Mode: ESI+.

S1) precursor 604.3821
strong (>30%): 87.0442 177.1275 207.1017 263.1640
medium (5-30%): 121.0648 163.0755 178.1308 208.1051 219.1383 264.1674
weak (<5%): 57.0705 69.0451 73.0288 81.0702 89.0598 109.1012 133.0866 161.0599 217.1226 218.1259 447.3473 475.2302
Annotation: Likely Cc1cc(CCC(=O)OCCOCCOCCOC(=O)CCc2cc(C)c(O)c(C(C)(C)C)c2)cc(C(C)(C)C)c1O (C34H50O8, [M+NH4]+). Likely class: Benzene and substituted derivatives. Retention time: 331 s.
Candidates for C34H50O8 [M+NH4]+, with the chance of each: 85% Cc1cc(CCC(=O)OCCOCCOCCOC(=O)CCc2cc(C)c(O)c(C(C)(C)C)c2)cc(C(C)(C)C)c1O; 15% not listed
Annotated peaks: 87.0442 = C4H7O2+; 121.0648 = C8H9O+; 163.0755 = C10H11O2+; 177.1275 = C12H17O+ from *Cc1cc(C)c(O)c(C(C)(C)C)c1; 207.1017 = C12H15O3+; 217.1226 = C14H17O2+; 219.1383 = C14H19O2+ from *C(=O)CCc1cc(C)c(O)c(C(C)(C)C)c1; 263.1640 = C16H23O3+ from *CCOC(=O)CCc1cc(C)c(O)c(C(C)(C)C)c1

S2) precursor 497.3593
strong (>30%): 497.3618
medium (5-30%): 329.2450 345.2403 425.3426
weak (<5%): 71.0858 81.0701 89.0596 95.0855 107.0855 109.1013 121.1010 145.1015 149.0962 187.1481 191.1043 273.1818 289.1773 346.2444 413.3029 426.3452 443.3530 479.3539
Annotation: Best ion formula, uncertain: C30H50NaO4+. A better scan would help confirm this. Retention time: 317 s.
Annotated peaks: 71.0858 = C5H11+; 81.0701 = C6H9+; 95.0855 = C7H11+; 107.0855 = C8H11+; 109.1013 = C8H13+; 145.1015 = C11H13+; 149.0962 = C10H13O+; 187.1481 = C14H19+; 191.1043 = C10H16NaO2+; 273.1818 = C16H26NaO2+; 289.1773 = C16H26NaO3+; 425.3426 = C29H45O2+ loss of CH5NaO2; 497.3618 = C30H50NaO4+ (precursor)

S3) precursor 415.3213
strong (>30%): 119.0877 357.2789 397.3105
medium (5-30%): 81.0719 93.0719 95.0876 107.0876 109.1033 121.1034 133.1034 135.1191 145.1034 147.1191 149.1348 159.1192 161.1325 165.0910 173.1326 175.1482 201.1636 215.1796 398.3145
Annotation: Composition C27H43O3+; not identified further. A better scan would help confirm this. Retention time: 295 s.

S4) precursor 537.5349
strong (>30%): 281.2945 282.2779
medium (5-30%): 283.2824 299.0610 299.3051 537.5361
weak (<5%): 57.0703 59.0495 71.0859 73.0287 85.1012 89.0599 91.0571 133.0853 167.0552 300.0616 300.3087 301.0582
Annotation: [M+H]+ of C34H68N2O2; a weak lead is N-[2-(hexadecanoylamino)ethyl]hexadecanamide, CCCCCCCCCCCCCCCC(=O)NCCNC(=O)CCCCCCCCCCCCCCC or something close to it. Likely class: Fatty Acyls. Retention time: 356 s.
Candidates for C34H68N2O2 [M+H]+, with the chance of each: 67% N-[2-(hexadecanoylamino)ethyl]hexadecanamide, CCCCCCCCCCCCCCCC(=O)NCCNC(=O)CCCCCCCCCCCCCCC; 33% not listed
Annotated peaks: 281.2945 = C18H37N2+; 282.2779 = C18H36NO+; 299.3051 = C18H39N2O+; 537.5361 = C34H69N2O2+ (precursor)

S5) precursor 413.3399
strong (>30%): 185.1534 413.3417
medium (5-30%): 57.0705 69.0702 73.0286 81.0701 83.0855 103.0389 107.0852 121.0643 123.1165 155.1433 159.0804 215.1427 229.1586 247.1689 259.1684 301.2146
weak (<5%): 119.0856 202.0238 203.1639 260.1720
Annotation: Composition C28H45O2+; not identified further. A better scan would help confirm this. Retention time: 352 s.
Annotated peaks: 57.0705 = C4H9+; 69.0702 = C5H9+; 73.0286 = C3H5O2+; 81.0701 = C6H9+; 83.0855 = C6H11+; 107.0852 = C8H11+; 119.0856 = C9H11+; 121.0643 = C8H9O+; 123.1165 = C9H15+; 155.1433 = C10H19O+; 159.0804 = C11H11O+; 185.1534 = C11H21O2+; 215.1427 = C15H19O+; 229.1586 = C16H21O+; 247.1689 = C16H23O2+; 259.1684 = C17H23O2+; 301.2146 = C20H29O2+; 413.3417 = C28H45O2+ (precursor)

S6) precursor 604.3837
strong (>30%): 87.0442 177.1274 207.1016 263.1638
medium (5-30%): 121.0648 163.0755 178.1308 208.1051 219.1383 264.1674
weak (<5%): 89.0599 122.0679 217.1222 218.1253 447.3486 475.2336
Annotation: Likely Cc1cc(CCC(=O)OCCOCCOCCOC(=O)CCc2cc(C)c(O)c(C(C)(C)C)c2)cc(C(C)(C)C)c1O (C34H50O8, [M+NH4]+). Likely class: Benzene and substituted derivatives. Retention time: 353 s.
Candidates for C34H50O8 [M+NH4]+, with the chance of each: 85% Cc1cc(CCC(=O)OCCOCCOCCOC(=O)CCc2cc(C)c(O)c(C(C)(C)C)c2)cc(C(C)(C)C)c1O; 15% not listed
Annotated peaks: 87.0442 = C4H7O2+; 121.0648 = C8H9O+; 163.0755 = C10H11O2+; 177.1274 = C12H17O+ from *Cc1cc(C)c(O)c(C(C)(C)C)c1; 207.1016 = C12H15O3+; 219.1383 = C14H19O2+ from *C(=O)CCc1cc(C)c(O)c(C(C)(C)C)c1; 263.1638 = C16H23O3+ from *CCOC(=O)CCc1cc(C)c(O)c(C(C)(C)C)c1

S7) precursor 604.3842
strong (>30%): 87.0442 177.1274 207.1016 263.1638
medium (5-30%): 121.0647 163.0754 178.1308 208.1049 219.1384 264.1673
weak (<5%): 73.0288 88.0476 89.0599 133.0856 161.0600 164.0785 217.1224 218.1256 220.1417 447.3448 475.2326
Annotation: Likely Cc1cc(CCC(=O)OCCOCCOCCOC(=O)CCc2cc(C)c(O)c(C(C)(C)C)c2)cc(C(C)(C)C)c1O (C34H50O8, [M+NH4]+). Likely class: Benzene and substituted derivatives. Retention time: 342 s.
Candidates for C34H50O8 [M+NH4]+, with the chance of each: 85% Cc1cc(CCC(=O)OCCOCCOCCOC(=O)CCc2cc(C)c(O)c(C(C)(C)C)c2)cc(C(C)(C)C)c1O; 15% not listed
Annotated peaks: 87.0442 = C4H7O2+; 121.0647 = C8H9O+; 163.0754 = C10H11O2+; 177.1274 = C12H17O+ from *Cc1cc(C)c(O)c(C(C)(C)C)c1; 207.1016 = C12H15O3+; 219.1384 = C14H19O2+ from *C(=O)CCc1cc(C)c(O)c(C(C)(C)C)c1; 263.1638 = C16H23O3+ from *CCOC(=O)CCc1cc(C)c(O)c(C(C)(C)C)c1

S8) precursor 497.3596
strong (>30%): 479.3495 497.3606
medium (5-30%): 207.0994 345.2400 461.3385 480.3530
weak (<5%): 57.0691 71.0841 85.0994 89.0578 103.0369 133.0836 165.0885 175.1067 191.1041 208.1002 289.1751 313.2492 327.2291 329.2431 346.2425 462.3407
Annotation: Likely formula C30H50O4 ([M+Na]+, ion C30H50NaO4+). Retention time: 327 s.
Candidates for C30H50O4 [M+Na]+, with the chance of each: 9% CC(C)=CCCC(C)=CCCC(C)=CCCC=C(C)CCC=C(C)CCC=C(CO)C(O)(O)O; 8% CC(C)=CCCC(C)=CC(O)CC(C)=CCCC1(C)C(CCCO)C(=C(C)C=O)CCC1(C)O; 3% CC(C)=CCCC(C)=CC(OC1(O)CC2CCC1(C)C2(C)C)OC1(O)CC2CCC1(C)C2(C)C; 80% not listed
Annotated peaks: 191.1041 = C10H16NaO2+; 207.0994 = C10H16NaO3+; 327.2291 = C20H32NaO2+; 479.3495 = C30H48NaO3+ loss of H2O; 497.3606 = C30H50NaO4+ (precursor)

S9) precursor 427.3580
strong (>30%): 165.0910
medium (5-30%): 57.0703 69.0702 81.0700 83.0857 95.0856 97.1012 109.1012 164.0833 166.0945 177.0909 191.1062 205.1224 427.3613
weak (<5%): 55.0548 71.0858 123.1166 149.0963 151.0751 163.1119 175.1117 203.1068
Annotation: Likely formula C29H46O2 ([M+H]+, ion C29H47O2+). Likely class: Prenol lipids. Retention time: 353 s.
Candidates for C29H46O2 [M+H]+, with the chance of each: 49% CC(C)=CCCC(C)=CCCC(C)CCCC1(C)CCc2c(C)c(O)c(C)c(C)c2O1; 51% not listed
Annotated peaks: 57.0703 = C4H9+; 69.0702 = C5H9+; 71.0858 = C5H11+; 81.0700 = C6H9+; 83.0857 = C6H11+; 95.0856 = C7H11+; 97.1012 = C7H13+; 109.1012 = C8H13+; 149.0963 = C10H13O+; 151.0751 = C9H11O2+; 163.1119 = C11H15O+; 165.0910 = C10H13O2+; 177.0909 = C11H13O2+; 191.1062 = C12H15O2+; 203.1068 = C13H15O2+; 205.1224 = C13H17O2+; 427.3613 = C29H47O2+ (precursor)

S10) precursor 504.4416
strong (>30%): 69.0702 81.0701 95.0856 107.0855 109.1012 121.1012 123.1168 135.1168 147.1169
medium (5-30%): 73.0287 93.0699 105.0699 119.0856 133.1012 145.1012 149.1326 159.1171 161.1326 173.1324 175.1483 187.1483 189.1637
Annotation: Likely formula C32H54O3 ([M+NH4]+, ion C32H58NO3+). Retention time: 340 s.
Annotated peaks: 69.0702 = C5H9+; 73.0287 = C3H5O2+; 81.0701 = C6H9+; 93.0699 = C7H9+; 95.0856 = C7H11+; 105.0699 = C8H9+; 107.0855 = C8H11+; 109.1012 = C8H13+; 119.0856 = C9H11+; 123.1168 = C9H15+; 133.1012 = C10H13+; 135.1168 = C10H15+; 145.1012 = C11H13+; 147.1169 = C11H15+; 149.1326 = C11H17+; 159.1171 = C12H15+; 161.1326 = C12H17+; 173.1324 = C13H17+; 175.1483 = C13H19+; 187.1483 = C14H19+; 189.1637 = C14H21+

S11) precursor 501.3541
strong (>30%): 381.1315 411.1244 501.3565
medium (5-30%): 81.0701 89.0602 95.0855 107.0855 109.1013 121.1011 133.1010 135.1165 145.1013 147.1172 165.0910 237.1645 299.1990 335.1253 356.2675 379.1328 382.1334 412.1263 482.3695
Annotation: Best ion formula, uncertain: C31H49O5+. A better scan would help confirm this. Retention time: 330 s.

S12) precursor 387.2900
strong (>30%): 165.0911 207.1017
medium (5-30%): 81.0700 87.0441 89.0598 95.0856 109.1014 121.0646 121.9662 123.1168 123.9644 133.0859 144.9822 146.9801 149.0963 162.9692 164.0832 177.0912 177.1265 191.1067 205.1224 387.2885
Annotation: Composition C25H39O3+; not identified further. A better scan would help confirm this. Retention time: 338 s.
Annotated peaks: 81.0700 = C6H9+; 87.0441 = C4H7O2+; 95.0856 = C7H11+; 109.1014 = C8H13+; 121.0646 = C8H9O+; 123.1168 = C9H15+; 149.0963 = C10H13O+; 164.0832 = C10H12O2+•; 165.0911 = C10H13O2+; 177.0912 = C11H13O2+; 177.1265 = C12H17O+; 191.1067 = C12H15O2+; 205.1224 = C13H17O2+; 207.1017 = C12H15O3+; 387.2885 = C25H39O3+ (precursor)

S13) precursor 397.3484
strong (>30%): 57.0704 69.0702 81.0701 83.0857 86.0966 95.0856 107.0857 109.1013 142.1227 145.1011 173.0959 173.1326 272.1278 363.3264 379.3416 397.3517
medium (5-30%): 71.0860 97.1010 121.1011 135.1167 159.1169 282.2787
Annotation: Fragments with one fitting formula: 173.1326 C13H17+, 159.1169 C12H15+, 145.1011 C11H13+, 135.1167 C10H15+, 109.1013 C8H13+, 107.0857 C8H11+, 97.1010 C7H13+, 95.0856 C7H11+, 86.0966 C5H12N+, 83.0857 C6H11+, 81.0701 C6H9+, 71.0860 C5H11+, 69.0702 C5H9+, 57.0704 C4H9+. Commonly read as 86.0966 (leucine or isoleucine immonium), though other structures fit. Retention time: 344 s.

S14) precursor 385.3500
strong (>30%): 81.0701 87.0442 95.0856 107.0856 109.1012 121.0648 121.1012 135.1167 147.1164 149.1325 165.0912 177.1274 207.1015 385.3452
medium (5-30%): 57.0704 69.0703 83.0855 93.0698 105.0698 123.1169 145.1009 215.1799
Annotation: Fragments with one fitting formula: 149.1325 C11H17+, 147.1164 C11H15+, 145.1009 C11H13+, 135.1167 C10H15+, 123.1169 C9H15+, 109.1012 C8H13+, 107.0856 C8H11+, 105.0698 C8H9+, 95.0856 C7H11+, 93.0698 C7H9+, 87.0442 C4H7O2+, 83.0855 C6H11+, 81.0701 C6H9+, 69.0703 C5H9+, 57.0704 C4H9+. Retention time: 330 s.

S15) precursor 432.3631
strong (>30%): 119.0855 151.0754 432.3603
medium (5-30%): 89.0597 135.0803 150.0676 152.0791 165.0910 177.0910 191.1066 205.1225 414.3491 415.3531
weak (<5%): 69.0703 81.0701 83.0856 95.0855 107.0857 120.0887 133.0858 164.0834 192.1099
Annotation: Fragments with one fitting formula: 119.0855 C9H11+, 89.0597 C4H9O2+. Retention time: 349 s.

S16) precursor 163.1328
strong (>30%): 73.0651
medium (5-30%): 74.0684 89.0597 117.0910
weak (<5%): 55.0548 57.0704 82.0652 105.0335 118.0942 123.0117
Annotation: Likely Diethylene glycol diethyl ether, CCOCCOCCOCC (C8H18O3, [M+H]+). Likely class: Organooxygen compounds. Retention time: 357 s.
Candidates for C8H18O3 [M+H]+, with the chance of each: 80% Diethylene glycol diethyl ether, CCOCCOCCOCC; 20% not listed
Annotated peaks: 73.0651 = C4H9O+ from *CCOCC; 89.0597 = C4H9O2+ from *OCCOCC; 117.0910 = C6H13O2+ loss of C2H6O

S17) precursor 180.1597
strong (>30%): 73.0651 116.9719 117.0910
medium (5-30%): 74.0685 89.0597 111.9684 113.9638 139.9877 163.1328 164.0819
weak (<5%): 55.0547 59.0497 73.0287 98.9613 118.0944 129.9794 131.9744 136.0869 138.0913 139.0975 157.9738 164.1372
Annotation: Likely Diethylene glycol diethyl ether, CCOCCOCCOCC (C8H18O3, [M+NH4]+). Likely class: Organooxygen compounds. Retention time: 348 s.
Candidates for C8H18O3 [M+NH4]+, with the chance of each: 71% Diethylene glycol diethyl ether, CCOCCOCCOCC; 29% not listed
Annotated peaks: 59.0497 = C3H7O+; 73.0651 = C4H9O+ from *CCOCC; 89.0597 = C4H9O2+ from *OCCOCC; 117.0910 = C6H13O2+ from *CCOCCOCC; 163.1328 = C8H19O3+ loss of NH3

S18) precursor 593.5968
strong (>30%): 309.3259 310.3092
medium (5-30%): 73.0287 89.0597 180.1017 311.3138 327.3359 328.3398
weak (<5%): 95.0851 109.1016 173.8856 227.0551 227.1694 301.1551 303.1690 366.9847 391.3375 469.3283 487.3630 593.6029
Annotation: Likely CCCCCCCCCCCCCCCCCC(=O)NCCNC(=O)CCCCCCCCCCCCCCCCC or a close isomer (C38H76N2O2, [M+H]+). Likely class: Fatty Acyls. Retention time: 356 s.
Candidates for C38H76N2O2 [M+H]+, with the chance of each: 74% CCCCCCCCCCCCCCCCCC(=O)NCCNC(=O)CCCCCCCCCCCCCCCCC; 26% not listed
Annotated peaks: 73.0287 = C3H5O2+; 309.3259 = C20H41N2+; 310.3092 = C20H40NO+; 327.3359 = C20H43N2O+; 593.6029 = C38H77N2O2+ (precursor)

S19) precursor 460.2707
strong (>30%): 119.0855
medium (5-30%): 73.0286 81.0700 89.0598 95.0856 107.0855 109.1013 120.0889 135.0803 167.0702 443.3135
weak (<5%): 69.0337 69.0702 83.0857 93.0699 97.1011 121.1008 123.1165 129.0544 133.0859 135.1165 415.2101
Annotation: Best ion formula, uncertain: C27H34N5O2+. A better scan would help confirm this. Retention time: 354 s.
Annotated peaks: 69.0702 = C5H9+; 73.0286 = C3H5O2+; 81.0700 = C6H9+; 95.0856 = C7H11+; 107.0855 = C8H11+; 109.1013 = C8H13+; 119.0855 = C9H11+; 135.0803 = C9H11O+; 167.0702 = C7H9N3O2+•; 415.2101 = C25H27N4O2+ loss of C2H7N

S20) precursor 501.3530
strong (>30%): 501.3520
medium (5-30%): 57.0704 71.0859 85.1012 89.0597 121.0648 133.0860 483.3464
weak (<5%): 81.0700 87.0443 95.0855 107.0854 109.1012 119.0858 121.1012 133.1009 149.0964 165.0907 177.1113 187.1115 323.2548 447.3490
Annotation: Best ion formula, uncertain: C29H50NaO5+. A better scan would help confirm this. Retention time: 319 s.
Annotated peaks: 57.0704 = C4H9+; 71.0859 = C5H11+; 81.0700 = C6H9+; 85.1012 = C6H13+; 87.0443 = C4H7O2+; 95.0855 = C7H11+; 107.0854 = C8H11+; 109.1012 = C8H13+; 119.0858 = C9H11+; 121.0648 = C8H9O+; 133.1009 = C10H13+; 149.0964 = C10H13O+; 165.0907 = C10H13O2+; 187.1115 = C13H15O+; 323.2548 = C18H36NaO3+; 447.3490 = C28H47O4+ loss of CH3NaO; 483.3464 = C29H48NaO4+ loss of H2O; 501.3520 = C29H50NaO5+ (precursor)

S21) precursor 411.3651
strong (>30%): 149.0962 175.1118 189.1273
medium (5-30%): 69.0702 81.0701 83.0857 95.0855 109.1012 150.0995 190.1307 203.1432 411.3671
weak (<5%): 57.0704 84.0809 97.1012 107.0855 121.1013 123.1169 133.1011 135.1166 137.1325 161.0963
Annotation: [M+H]+ of C29H46O; a weak lead is CC(C)=CCCC(C)CCCC(C)=CCCC1(C)CCc2cc(C)c(C)c(C)c2O1 or something close to it. Retention time: 310 s.
Candidates, with the chance of each: 9% CC(C)=CCCC(C)CCCC(C)=CCCC1(C)CCc2cc(C)c(C)c(C)c2O1 as [M+H]+; 6% CC(C)=CCCC(C)CCCC(C)CCCC1(C)CCc2c(C)c(O)c(C)c(C)c2O1 as [M+H-H2O]+; 3% CC(C)=CCCC(C)CCCC(C)=CCCC1(C)CCc2c(C)cc(C)c(C)c2O1 as [M+H]+ (in silico); 82% not listed
Annotated peaks: 69.0702 = C5H9+; 81.0701 = C6H9+; 83.0857 = C6H11+; 95.0855 = C7H11+; 97.1012 = C7H13+; 109.1012 = C8H13+; 123.1169 = C9H15+; 149.0962 = C10H13O+; 175.1118 = C12H15O+; 189.1273 = C13H17O+; 203.1432 = C14H19O+

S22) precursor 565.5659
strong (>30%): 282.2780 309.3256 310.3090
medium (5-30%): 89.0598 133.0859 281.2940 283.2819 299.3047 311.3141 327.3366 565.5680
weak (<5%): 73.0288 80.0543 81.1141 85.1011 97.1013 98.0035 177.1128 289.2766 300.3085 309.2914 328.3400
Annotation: Likely N-[2-(hexadecanoylamino)ethyl]octadecanamide, CCCCCCCCCCCCCCCCCC(=O)NCCNC(=O)CCCCCCCCCCCCCCC or a close isomer (C36H72N2O2, [M+H]+). Likely class: Fatty Acyls. Retention time: 356 s.
Candidates for C36H72N2O2 [M+H]+, with the chance of each: 73% N-[2-(hexadecanoylamino)ethyl]octadecanamide, CCCCCCCCCCCCCCCCCC(=O)NCCNC(=O)CCCCCCCCCCCCCCC; 27% not listed
Annotated peaks: 281.2940 = C18H37N2+; 282.2780 = C18H36NO+; 299.3047 = C18H39N2O+; 309.3256 = C20H41N2+; 310.3090 = C20H40NO+; 327.3366 = C20H43N2O+; 565.5680 = C36H73N2O2+ (precursor)

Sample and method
Sample origin: Rattus norvegicus
Acquired on: Q Exactive
Material: feces
Dataset: ONR RatStudy
Keywords: Sleep Deprivation
Accession: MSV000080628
